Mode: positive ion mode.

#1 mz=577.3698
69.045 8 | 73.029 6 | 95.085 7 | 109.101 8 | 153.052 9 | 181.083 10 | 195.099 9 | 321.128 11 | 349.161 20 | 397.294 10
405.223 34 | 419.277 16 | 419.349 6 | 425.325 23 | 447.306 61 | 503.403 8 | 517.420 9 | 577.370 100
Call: Tentative composition C31H54NaO8+. Elutes at 658 s.
Peak assignments: 577.370 C31H54NaO8+ precursor; 447.306 C25H44NaO5+ (C6H10O3 lost); 425.325 C25H45O5+ (C6H9NaO3 lost); 419.349 C25H48NaO3+ (C6H6O5 lost); 419.277 C25H39O5+ (C6H15NaO3 lost); 405.223 C21H34NaO6+ (C10H20O2 lost); 397.294 C23H41O5+ (C8H13NaO3 lost); 349.161 C17H26NaO6+; 195.099 C9H16NaO3+; 181.083 C8H14NaO3+; 153.052 C6H10NaO3+; 109.101 C8H13+; 95.085 C7H11+; 73.029 C3H5O2+

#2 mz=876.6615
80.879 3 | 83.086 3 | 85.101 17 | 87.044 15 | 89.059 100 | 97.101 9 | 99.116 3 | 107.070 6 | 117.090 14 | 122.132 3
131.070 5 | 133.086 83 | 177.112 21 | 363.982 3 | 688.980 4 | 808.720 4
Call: [M+NH4]+ of C44H90O15; a weak lead is CCCCCCCCCCCCCCCCOCCOCCOCCOCCOCCOCCOCCOCCOCCOCCOCCOCCOCCOCCO or something close to it. Likely class: Organooxygen compounds. Elutes at 663 s.
Ranked candidates for C44H90O15 [M+NH4]+: CCCCCCCCCCCCCCCCOCCOCCOCCOCCOCCOCCOCCOCCOCCOCCOCCOCCOCCOCCO 0.43; something else 0.57
Peak assignments: 177.112 C8H17O4+; 133.086 C6H13O3+; 131.070 C6H11O3+; 117.090 C6H13O2+; 107.070 C4H11O3+; 97.101 C7H13+; 89.059 C4H9O2+; 87.044 C4H7O2+; 85.101 C6H13+

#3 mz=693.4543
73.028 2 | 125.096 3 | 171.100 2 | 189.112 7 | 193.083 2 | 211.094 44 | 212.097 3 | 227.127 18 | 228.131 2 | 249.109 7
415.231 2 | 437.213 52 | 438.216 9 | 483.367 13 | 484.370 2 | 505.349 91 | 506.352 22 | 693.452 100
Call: Tentative composition C37H66NaO10+. Elutes at 664 s.
Peak assignments: 693.452 C37H66NaO10+ precursor; 505.349 C28H50NaO6+ (C9H16O4 lost); 483.367 C28H51O6+; 437.213 C21H34NaO8+; 249.109 C12H18NaO4+; 227.127 C12H19O4+; 211.094 C9H16NaO4+; 189.112 C9H17O4+

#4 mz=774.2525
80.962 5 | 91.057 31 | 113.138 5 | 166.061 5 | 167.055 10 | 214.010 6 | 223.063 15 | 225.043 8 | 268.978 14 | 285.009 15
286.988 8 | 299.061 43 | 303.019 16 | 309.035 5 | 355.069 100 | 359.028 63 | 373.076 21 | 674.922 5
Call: Reads as siloxane background ion. Elutes at 665 s.

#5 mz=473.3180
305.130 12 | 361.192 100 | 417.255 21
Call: Tentative composition C29H46O3P+. Elutes at 676 s.
Ranked candidates for C29H45O3P [M+H]+: CC(C)(C)c1ccc(OP(C)(=O)Oc2ccc(C(C)(C)C)cc2C(C)(C)C)c(C(C)(C)C)c1 0.30; bis(2,4-ditert-butylphenyl) methyl phosphite, COP(Oc1ccc(C(C)(C)C)cc1C(C)(C)C)Oc1ccc(C(C)(C)C)cc1C(C)(C)C 0.11; Cc1cc(C(C)(C)C)c(OP(O)Oc2ccc(C(C)(C)C)cc2C(C)(C)C)c(C(C)(C)C)c1 0.04; Cc1cc(C(C)(C)C)cc(C(C)(C)C)c1OP(O)Oc1ccc(C(C)(C)C)cc1C(C)(C)C 0.03; something else 0.52
Peak assignments: 417.255 C25H38O3P+ (C4H8 lost); 361.192 C21H30O3P+ (C8H16 lost); 305.130 C17H22O3P+ (C12H24 lost)

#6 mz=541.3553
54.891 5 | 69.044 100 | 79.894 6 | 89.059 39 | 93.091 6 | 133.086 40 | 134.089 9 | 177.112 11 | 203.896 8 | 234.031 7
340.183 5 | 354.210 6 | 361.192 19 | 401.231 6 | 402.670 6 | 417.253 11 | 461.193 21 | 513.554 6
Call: Unassigned. Elutes at 677 s.

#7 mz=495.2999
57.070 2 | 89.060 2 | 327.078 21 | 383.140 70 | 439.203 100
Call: Tentative composition C29H45NaO3P+. This ion alone may not settle the call. Much of the strong signal is not assigned to this ion. Elutes at 677 s.

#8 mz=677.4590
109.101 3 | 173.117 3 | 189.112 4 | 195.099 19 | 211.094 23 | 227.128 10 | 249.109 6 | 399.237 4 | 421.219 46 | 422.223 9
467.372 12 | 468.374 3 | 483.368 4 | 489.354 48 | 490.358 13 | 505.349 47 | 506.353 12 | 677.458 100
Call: Tentative composition C37H66NaO9+. Elutes at 681 s.
Peak assignments: 677.458 C37H66NaO9+ precursor; 483.368 C28H51O6+ (C9H15NaO3 lost); 467.372 C28H51O5+; 421.219 C21H34NaO7+; 399.237 C21H35O7+; 249.109 C12H18NaO4+; 227.128 C12H19O4+; 211.094 C9H16NaO4+; 195.099 C9H16NaO3+; 189.112 C9H17O4+; 173.117 C9H17O3+; 109.101 C8H13+

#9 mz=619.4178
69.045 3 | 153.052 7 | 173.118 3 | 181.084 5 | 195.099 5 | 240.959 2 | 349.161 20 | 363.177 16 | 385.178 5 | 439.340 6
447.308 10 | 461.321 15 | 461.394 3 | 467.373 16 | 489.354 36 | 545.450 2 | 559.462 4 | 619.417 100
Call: Tentative composition C34H60NaO8+. Elutes at 682 s.
Peak assignments: 619.417 C34H60NaO8+ precursor; 489.354 C28H50NaO5+ (C6H10O3 lost); 467.373 C28H51O5+ (C6H9NaO3 lost); 461.394 C28H54NaO3+ (C6H6O5 lost); 461.321 C26H46NaO5+ (C8H14O3 lost); 439.340 C26H47O5+ (C8H13NaO3 lost); 363.177 C18H28NaO6+; 349.161 C17H26NaO6+; 195.099 C9H16NaO3+; 153.052 C6H10NaO3+

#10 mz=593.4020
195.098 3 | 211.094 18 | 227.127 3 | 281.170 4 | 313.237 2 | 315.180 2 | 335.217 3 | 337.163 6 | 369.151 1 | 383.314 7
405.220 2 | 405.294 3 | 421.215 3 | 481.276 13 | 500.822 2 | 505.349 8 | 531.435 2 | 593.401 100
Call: Tentative composition C32H58NaO8+. Elutes at 684 s.
Peak assignments: 593.401 C32H58NaO8+ precursor; 505.349 C28H50NaO6+ (C4H8O2 lost); 481.276 C24H42NaO8+ (C8H16 lost); 383.314 C23H43O4+; 369.151 C16H26NaO8+; 315.180 C16H27O6+; 313.237 C18H33O4+; 227.127 C12H19O4+; 211.094 C9H16NaO4+; 195.098 C9H16NaO3+

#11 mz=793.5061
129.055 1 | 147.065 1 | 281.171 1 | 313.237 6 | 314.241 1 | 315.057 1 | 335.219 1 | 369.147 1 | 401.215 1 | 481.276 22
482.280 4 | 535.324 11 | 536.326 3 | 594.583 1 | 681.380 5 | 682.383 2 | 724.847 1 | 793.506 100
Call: Tentative composition C42H74NaO12+. Elutes at 687 s.
Ranked candidates for C42H74O12 [M+Na]+: CCCCC(CC)COC(=O)CCCCC(=O)OCC(C)COC(=O)CCCCC(=O)OCC(C)COC(=O)CCCCC(=O)OCC(CC)CCCC (in silico) 0.11; something else 0.89
Peak assignments: 793.506 C42H74NaO12+ precursor; 681.380 C34H58NaO12+ (C8H16 lost); 481.276 C24H42NaO8+; 335.219 C18H32NaO4+; 313.237 C18H33O4+; 147.065 C6H11O4+

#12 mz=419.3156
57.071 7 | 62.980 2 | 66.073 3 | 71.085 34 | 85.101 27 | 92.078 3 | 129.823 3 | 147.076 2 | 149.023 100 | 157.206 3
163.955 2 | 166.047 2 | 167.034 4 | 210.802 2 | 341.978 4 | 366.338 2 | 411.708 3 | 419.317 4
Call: Likely Diisononyl phthalate, CC(C)CCCCCCOC(=O)c1ccccc1C(=O)OCCCCCCC(C)C or a close isomer (C26H42O4, [M+H]+). Likely class: Benzene and substituted derivatives. A better scan would help confirm this. Elutes at 694 s.
Ranked candidates for C26H42O4 [M+H]+: Diisononyl phthalate, CC(C)CCCCCCOC(=O)c1ccccc1C(=O)OCCCCCCC(C)C 0.40; Dinonyl phthalate, CCCCCCCCCOC(=O)c1ccccc1C(=O)OCCCCCCCCC 0.07; 2-(16-methylheptadecoxycarbonyl)benzoic acid, CC(C)CCCCCCCCCCCCCCCOC(=O)c1ccccc1C(=O)O 0.05; Octyl decyl phthalate, CCCCCCCCCCOC(=O)c1ccccc1C(=O)OCCCCCCCC 0.04; 2-(15-methylheptadecoxycarbonyl)benzoic acid, CCC(C)CCCCCCCCCCCCCCOC(=O)c1ccccc1C(=O)O 0.04; something else 0.40
Peak assignments: 419.317 C26H43O4+ precursor; 167.034 C8H7O4+; 149.023 C8H5O3+; 85.101 C6H13+; 71.085 C5H11+; 57.071 C4H9+

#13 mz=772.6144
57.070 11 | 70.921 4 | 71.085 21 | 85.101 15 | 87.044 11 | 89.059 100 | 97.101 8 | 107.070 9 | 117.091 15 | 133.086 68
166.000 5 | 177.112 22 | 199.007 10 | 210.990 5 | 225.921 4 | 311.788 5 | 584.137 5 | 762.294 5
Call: [M+NH4]+ of C40H82O12; a weak lead is CCCCCCCCCCCCCCCCCCOCCOCCOCCOCCOCCOCCOCCOCCOCCOCCOCCO or something close to it. Likely class: Organooxygen compounds. Elutes at 696 s.
Ranked candidates for C40H82O12 [M+NH4]+: CCCCCCCCCCCCCCCCCCOCCOCCOCCOCCOCCOCCOCCOCCOCCOCCOCCO 0.55; something else 0.45
Peak assignments: 199.007 C4H7O9+; 177.112 C8H17O4+; 133.086 C6H13O3+; 117.091 C6H13O2+; 107.070 C4H11O3+; 97.101 C7H13+; 89.059 C4H9O2+; 87.044 C4H7O2+; 85.101 C6H13+; 71.085 C5H11+; 57.070 C4H9+

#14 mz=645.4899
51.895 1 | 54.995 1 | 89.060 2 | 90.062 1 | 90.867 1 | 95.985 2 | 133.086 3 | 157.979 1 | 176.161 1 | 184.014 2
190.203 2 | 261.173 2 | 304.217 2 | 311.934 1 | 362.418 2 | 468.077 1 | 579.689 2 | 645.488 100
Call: The ion is C34H70NaO9+. This ion alone may not settle the call. Elutes at 700 s.

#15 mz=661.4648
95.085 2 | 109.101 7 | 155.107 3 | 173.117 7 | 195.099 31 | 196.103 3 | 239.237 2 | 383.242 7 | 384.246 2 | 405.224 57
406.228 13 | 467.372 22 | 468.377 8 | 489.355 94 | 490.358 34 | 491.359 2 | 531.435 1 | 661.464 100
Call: Tentative composition C37H66NaO8+. Elutes at 703 s.
Peak assignments: 661.464 C37H66NaO8+ precursor; 467.372 C28H51O5+ (C9H15NaO3 lost); 405.224 C21H34NaO6+; 383.242 C21H35O6+; 195.099 C9H16NaO3+; 173.117 C9H17O3+; 109.101 C8H13+

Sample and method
Instrument: LTQ Orbitrap Elite
Run type: blank
Data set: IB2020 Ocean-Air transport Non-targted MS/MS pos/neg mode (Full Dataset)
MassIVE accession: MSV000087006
